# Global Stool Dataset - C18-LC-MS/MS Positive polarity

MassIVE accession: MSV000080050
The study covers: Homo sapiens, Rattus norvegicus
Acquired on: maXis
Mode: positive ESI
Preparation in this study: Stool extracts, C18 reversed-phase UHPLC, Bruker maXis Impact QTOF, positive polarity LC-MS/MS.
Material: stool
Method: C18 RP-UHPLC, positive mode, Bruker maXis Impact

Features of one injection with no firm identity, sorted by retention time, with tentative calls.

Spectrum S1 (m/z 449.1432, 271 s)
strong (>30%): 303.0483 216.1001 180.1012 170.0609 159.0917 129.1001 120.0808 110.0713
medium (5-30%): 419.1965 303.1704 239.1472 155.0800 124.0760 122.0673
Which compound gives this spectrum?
By mass alone: 124.0760 C7H10NO+, 120.0808 C8H10N+. No formula scored well. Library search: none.

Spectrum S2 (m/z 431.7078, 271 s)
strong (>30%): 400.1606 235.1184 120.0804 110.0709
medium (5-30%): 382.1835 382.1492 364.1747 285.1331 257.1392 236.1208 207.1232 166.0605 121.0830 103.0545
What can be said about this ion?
By mass alone: 120.0804 C8H10N+, 103.0545 C8H7+. No formula scored well. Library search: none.

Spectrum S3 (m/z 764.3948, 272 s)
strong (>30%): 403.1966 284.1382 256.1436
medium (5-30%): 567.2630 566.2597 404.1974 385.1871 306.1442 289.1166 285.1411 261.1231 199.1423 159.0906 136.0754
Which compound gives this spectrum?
[M+H]+ of C39H53N7O9; probably CC(C)C(N)C(=O)NC(C(=O)NC(Cc1ccc(O)cc1)C(=O)N1CCCC1C(=O)NC(Cc1c[nH]c2ccccc12)C(=O)NC(C(=O)O)C(C)O)C(C)C or a near isomer. Class: Polypeptides. Estimated probability 0.73.
Assigned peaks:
- 136.0754 C8H10NO+
- 159.0906 C10H11N2+
- 256.1436 C15H18N3O+
- 261.1231 C14H17N2O3+
- 284.1382 C16H18N3O2+
- 289.1166 C15H17N2O4+
Ranked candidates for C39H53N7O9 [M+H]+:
- CC(C)C(N)C(=O)NC(C(=O)NC(Cc1ccc(O)cc1)C(=O)N1CCCC1C(=O)NC(Cc1c[nH]c2ccccc12)C(=O)NC(C(=O)O)C(C)O)C(C)C (73%)
- other (27%)

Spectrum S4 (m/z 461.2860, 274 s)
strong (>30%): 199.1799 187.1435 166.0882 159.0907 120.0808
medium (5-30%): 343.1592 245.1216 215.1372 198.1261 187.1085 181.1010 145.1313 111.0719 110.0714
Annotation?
By mass alone: 120.0808 C8H10N+. No formula scored well. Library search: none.

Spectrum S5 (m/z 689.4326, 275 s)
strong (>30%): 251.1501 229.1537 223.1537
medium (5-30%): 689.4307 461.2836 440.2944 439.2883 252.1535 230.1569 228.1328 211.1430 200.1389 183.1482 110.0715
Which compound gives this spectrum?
Likely formula C34H56N8O7 ([M+H]+, ion C34H57N8O7+). Estimated probability 0.94.
Assigned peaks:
- 110.0715 C5H8N3+
- 183.1482 C10H19N2O+
- 200.1389 C9H18N3O2+
- 211.1430 C11H19N2O2+
- 228.1328 C10H18N3O3+
- 229.1537 C11H21N2O3+
- 689.4307 C34H57N8O7+ (precursor)
Ranked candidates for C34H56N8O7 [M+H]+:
- CC(C)CC(NC(=O)C1CCCN1C(=O)C(CC(C)C)NC(=O)C1CCCN1C(=O)C(CC(C)C)NC(=O)C(N)Cc1cnc[nH]1)C(=O)O (28%)
- other (72%)

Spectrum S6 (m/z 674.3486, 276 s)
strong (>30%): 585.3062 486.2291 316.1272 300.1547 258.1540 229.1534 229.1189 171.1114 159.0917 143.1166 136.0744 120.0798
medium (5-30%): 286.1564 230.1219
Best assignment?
No formula scored well. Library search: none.

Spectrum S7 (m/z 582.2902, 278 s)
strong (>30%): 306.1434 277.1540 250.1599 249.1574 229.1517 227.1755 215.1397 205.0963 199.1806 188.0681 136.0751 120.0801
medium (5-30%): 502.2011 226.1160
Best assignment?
Likely formula C30H39N5O7 ([M+H]+, ion C30H40N5O7+). This scan alone may not settle the call. Estimated probability 0.92.
Assigned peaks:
- 120.0801 C8H10N+
- 136.0751 C8H10NO+
- 199.1806 C11H23N2O+
- 205.0963 C11H13N2O2+
- 215.1397 C10H19N2O3+
- 227.1755 C12H23N2O2+
- 277.1540 C15H21N2O3+
- 306.1434 C15H20N3O4+
Ranked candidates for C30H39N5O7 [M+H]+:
- CCC(C)C(NC(=O)C(N)Cc1ccc(O)cc1)C(=O)NC(C(=O)NC(Cc1c[nH]c2ccccc12)C(=O)O)C(C)O (in silico) (8%)
- CC(C)CC(NC(=O)C(N)Cc1ccc(O)cc1)C(=O)NC(C(=O)NC(Cc1c[nH]c2ccccc12)C(=O)O)C(C)O (in silico) (5%)
- other (87%)

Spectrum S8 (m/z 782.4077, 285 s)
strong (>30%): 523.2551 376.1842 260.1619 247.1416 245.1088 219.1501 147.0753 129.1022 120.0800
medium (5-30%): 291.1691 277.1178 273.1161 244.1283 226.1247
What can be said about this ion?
By mass alone: 147.0753 C5H11N2O3+, 120.0800 C8H10N+. No formula scored well. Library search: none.
